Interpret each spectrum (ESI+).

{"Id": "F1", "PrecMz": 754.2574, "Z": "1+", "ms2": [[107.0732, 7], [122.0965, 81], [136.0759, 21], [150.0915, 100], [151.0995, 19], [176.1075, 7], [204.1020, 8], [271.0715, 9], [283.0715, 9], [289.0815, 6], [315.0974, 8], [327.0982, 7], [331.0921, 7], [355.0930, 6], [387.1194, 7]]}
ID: Fragments with one fitting formula: 150.0915 C9H12NO+, 136.0759 C8H10NO+, 122.0965 C8H12N+. Elutes at 8.0 min.

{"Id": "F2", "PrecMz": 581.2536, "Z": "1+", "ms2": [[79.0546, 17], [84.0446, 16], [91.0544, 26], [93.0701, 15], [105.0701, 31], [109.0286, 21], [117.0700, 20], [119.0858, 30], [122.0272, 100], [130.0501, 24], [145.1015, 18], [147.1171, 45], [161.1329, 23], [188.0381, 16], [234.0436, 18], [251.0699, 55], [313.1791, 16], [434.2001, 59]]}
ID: Fragments with one fitting formula: 161.1329 C12H17+, 147.1171 C11H15+, 145.1015 C11H13+, 130.0501 C5H8NO3+, 119.0858 C9H11+, 117.0700 C9H9+, 109.0286 C6H5O2+, 105.0701 C8H9+, 93.0701 C7H9+, 91.0544 C7H7+, 84.0446 C4H6NO+, 79.0546 C6H7+. Candidate ion formulas, none certain: C28H41N2O9S+ 0.27. Elutes at 8.1 min.

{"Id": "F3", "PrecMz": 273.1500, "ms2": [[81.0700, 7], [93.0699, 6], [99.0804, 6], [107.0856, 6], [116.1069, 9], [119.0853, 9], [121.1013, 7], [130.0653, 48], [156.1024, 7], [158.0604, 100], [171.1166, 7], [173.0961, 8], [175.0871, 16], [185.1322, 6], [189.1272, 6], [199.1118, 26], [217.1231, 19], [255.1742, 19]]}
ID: Fragments with one fitting formula: 171.1166 C13H15+, 121.1013 C9H13+, 119.0853 C9H11+, 107.0856 C8H11+, 99.0804 C6H11O+, 93.0699 C7H9+, 81.0700 C6H9+. Elutes at 8.1 min.

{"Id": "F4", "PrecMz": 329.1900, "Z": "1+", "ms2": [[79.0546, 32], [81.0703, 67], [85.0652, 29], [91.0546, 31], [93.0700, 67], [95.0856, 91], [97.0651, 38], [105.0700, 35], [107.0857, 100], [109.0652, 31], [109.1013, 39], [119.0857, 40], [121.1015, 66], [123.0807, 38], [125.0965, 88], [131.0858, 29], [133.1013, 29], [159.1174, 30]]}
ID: Candidate ion formulas, none certain: C24H25O+ 0.86. If C24H25O+: fragments: 159.1174 C12H15+, 133.1013 C10H13+, 131.0858 C10H11+, 125.0965 C8H13O+, 123.0807 C8H11O+, 121.1015 C9H13+, 119.0857 C9H11+, 109.1013 C8H13+, 109.0652 C7H9O+, 107.0857 C8H11+, 105.0700 C8H9+, 97.0651 C6H9O+, 95.0856 C7H11+, 93.0700 C7H9+, 91.0546 C7H7+, 85.0652 C5H9O+, 81.0703 C6H9+, 79.0546 C6H7+. Elutes at 8.2 min.

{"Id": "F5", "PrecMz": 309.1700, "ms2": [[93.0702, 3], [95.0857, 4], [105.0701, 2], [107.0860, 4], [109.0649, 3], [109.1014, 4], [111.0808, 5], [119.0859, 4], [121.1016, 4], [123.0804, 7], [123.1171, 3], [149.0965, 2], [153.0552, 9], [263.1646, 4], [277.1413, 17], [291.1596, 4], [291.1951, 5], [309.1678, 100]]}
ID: Neutral losses: H2O to 291.1596, CH2O2 to 263.1646. Fragments with one fitting formula: 153.0552 C8H9O3+, 149.0965 C10H13O+, 123.1171 C9H15+, 123.0804 C8H11O+, 121.1016 C9H13+, 119.0859 C9H11+, 111.0808 C7H11O+, 109.1014 C8H13+, 109.0649 C7H9O+, 107.0860 C8H11+, 105.0701 C8H9+, 95.0857 C7H11+, 93.0702 C7H9+. Elutes at 8.3 min.

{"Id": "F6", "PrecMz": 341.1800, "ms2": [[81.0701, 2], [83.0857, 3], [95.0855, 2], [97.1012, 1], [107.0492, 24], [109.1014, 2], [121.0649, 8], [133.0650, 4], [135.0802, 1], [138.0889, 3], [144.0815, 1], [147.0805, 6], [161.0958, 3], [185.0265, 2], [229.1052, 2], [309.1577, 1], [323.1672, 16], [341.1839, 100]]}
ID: Fragments with one fitting formula: 121.0649 C8H9O+, 109.1014 C8H13+, 107.0492 C7H7O+, 95.0855 C7H11+, 83.0857 C6H11+, 81.0701 C6H9+. Elutes at 8.5 min.

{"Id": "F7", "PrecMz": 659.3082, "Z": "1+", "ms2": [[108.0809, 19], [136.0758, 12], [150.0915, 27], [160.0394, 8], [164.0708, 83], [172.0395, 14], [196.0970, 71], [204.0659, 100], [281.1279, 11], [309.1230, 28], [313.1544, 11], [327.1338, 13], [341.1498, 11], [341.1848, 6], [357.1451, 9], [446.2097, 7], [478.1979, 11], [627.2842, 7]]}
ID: Fragments with one fitting formula: 150.0915 C9H12NO+, 136.0758 C8H10NO+, 108.0809 C7H10N+. Candidate ion formulas, none certain: C36H43N4O8+ 0.22. Elutes at 8.5 min.

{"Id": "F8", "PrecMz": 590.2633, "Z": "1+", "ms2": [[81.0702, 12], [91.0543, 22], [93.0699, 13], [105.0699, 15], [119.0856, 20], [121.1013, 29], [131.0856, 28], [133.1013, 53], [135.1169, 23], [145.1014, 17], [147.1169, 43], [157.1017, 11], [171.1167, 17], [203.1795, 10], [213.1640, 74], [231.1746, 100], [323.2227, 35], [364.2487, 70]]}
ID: Ion formula probably C27H44NO11S+. This ion alone may not settle the call. Elutes at 8.6 min.
Peak formulas, by exact mass: 364.2487 C21H34NO4+ | 323.2227 C19H31O4+ | 231.1746 C16H23O+ | 213.1640 C16H21+ | 203.1795 C15H23+ | 171.1167 C13H15+ | 157.1017 C12H13+ | 147.1169 C11H15+ | 145.1014 C11H13+ | 135.1169 C10H15+ | 133.1013 C10H13+ | 131.0856 C10H11+ | 121.1013 C9H13+ | 119.0856 C9H11+ | 105.0699 C8H9+ | 93.0699 C7H9+ | 91.0543 C7H7+ | 81.0702 C6H9+

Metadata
Organism or sample type: Pseudo-nitzschia galaxiae
Acquired on: Q-Exactive
Material: culture dissolved organic matter
Extract: filtered (DOM)
Data set: Pseudonitzschia Metabolomes
